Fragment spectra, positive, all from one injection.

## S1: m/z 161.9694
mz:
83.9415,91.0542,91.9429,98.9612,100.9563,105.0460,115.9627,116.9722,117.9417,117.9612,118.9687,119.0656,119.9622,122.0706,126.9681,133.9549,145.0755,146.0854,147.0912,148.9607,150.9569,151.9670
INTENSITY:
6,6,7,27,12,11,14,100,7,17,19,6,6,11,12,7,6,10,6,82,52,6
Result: Likely inorganic or metal-containing ion. Observed at 12.2 min.

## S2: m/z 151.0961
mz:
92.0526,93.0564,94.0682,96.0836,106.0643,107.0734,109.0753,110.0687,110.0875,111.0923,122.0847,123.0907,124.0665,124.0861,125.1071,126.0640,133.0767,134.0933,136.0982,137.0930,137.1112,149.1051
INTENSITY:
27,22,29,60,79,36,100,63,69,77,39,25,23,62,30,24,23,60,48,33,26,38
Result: Best ion formula, uncertain: C6H15O4+. A better scan would help confirm this. Much of the strong signal is not assigned to this ion. Observed at 12.2 min.

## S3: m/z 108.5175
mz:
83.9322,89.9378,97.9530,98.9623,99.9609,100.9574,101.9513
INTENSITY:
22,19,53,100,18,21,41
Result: Likely inorganic or metal-containing ion. Observed at 12.2 min.

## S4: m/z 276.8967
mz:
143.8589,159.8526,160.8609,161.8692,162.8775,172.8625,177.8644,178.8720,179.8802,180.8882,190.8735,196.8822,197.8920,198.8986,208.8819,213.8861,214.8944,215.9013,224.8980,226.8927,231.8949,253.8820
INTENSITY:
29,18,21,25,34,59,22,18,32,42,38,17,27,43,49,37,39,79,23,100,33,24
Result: Likely inorganic or metal-containing ion. Observed at 12.4 min.

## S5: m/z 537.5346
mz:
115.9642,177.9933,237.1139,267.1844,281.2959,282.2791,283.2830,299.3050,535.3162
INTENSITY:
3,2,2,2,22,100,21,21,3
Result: Tentatively N-[2-(hexadecanoylamino)ethyl]hexadecanamide, CCCCCCCCCCCCCCCC(=O)NCCNC(=O)CCCCCCCCCCCCCCC or a related isomer (C34H68N2O2, [M+H]+). Class: Fatty Acyls. Observed at 11.2 min.
Peaks: m/z 299.3050 C18H39N2O+; m/z 282.2791 C18H36NO+; m/z 281.2959 C18H37N2+
Structure candidates for C34H68N2O2 [M+H]+, most likely first: 67% N-[2-(hexadecanoylamino)ethyl]hexadecanamide, CCCCCCCCCCCCCCCC(=O)NCCNC(=O)CCCCCCCCCCCCCCC; 33% something else

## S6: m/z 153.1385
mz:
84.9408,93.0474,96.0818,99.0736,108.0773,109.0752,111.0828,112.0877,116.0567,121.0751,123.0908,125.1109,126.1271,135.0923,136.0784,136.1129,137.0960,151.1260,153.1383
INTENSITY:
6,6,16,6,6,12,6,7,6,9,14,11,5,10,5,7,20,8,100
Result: Best ion formula, uncertain: C9H17N2+. Observed at 12.2 min.

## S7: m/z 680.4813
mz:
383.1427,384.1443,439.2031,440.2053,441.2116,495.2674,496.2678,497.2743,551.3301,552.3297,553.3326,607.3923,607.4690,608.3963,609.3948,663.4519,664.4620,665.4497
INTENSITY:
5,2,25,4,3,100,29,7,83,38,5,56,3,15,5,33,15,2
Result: Likely Tris(2,4-di-tert-butylphenyl)phosphate, CC(C)(C)c1ccc(OP(=O)(Oc2ccc(C(C)(C)C)cc2C(C)(C)C)Oc2ccc(C(C)(C)C)cc2C(C)(C)C)c(C(C)(C)C)c1 (C42H63O4P, [M+NH4]+). Class: Organic phosphoric acids and derivatives. Observed at 11.1 min.
Peaks: m/z 664.4620 C42H65O4P+•; m/z 663.4519 C42H64O4P+; m/z 607.3923 C38H56O4P+; m/z 551.3301 C34H48O4P+; m/z 495.2674 C30H40O4P+; m/z 439.2031 C26H32O4P+
Structure candidates for C42H63O4P [M+NH4]+, most likely first: 80% Tris(2,4-di-tert-butylphenyl)phosphate, CC(C)(C)c1ccc(OP(=O)(Oc2ccc(C(C)(C)C)cc2C(C)(C)C)Oc2ccc(C(C)(C)C)cc2C(C)(C)C)c(C(C)(C)C)c1; 20% something else

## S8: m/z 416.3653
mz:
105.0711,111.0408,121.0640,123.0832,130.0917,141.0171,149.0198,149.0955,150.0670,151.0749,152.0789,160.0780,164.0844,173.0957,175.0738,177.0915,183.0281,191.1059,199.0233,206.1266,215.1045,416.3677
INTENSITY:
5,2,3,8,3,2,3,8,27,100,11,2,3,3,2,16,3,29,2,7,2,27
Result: Ranked ion formulas (unconfirmed): C24H51NO2P+ (55% of fragment height). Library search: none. Observed at 10.3 min.

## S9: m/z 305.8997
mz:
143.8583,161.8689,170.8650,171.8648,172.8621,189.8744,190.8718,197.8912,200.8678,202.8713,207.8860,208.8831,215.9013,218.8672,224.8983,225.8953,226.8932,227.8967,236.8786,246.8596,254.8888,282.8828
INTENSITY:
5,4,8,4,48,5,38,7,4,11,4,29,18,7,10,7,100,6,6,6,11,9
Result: Likely inorganic or metal-containing ion. Observed at 12.4 min.

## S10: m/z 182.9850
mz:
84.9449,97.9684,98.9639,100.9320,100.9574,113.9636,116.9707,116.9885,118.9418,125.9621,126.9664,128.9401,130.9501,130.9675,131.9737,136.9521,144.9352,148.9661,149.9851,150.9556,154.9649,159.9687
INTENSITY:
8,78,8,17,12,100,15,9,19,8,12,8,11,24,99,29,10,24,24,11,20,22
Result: Likely inorganic or metal-containing ion. Observed at 12.5 min.

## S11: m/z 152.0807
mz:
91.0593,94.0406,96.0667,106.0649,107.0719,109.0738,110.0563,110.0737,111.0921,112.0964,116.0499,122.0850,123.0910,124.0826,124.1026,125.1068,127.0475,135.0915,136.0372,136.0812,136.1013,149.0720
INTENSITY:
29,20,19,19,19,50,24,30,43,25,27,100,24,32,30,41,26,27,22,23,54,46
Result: Losses from the precursor: HNCO to 109.0738. Small ions: 106.0649 C7H8N+. No confident formula. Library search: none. Observed at 12.1 min.

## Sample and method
Organism: Homo sapiens
Mass spectrometer: maXis
Sample: clinical group: healthy; method: positive ESI, C18 RP-UPLC, maXis Impact, 5 uL injection; extract: methanol-water (4:1); material: breast milk
MassIVE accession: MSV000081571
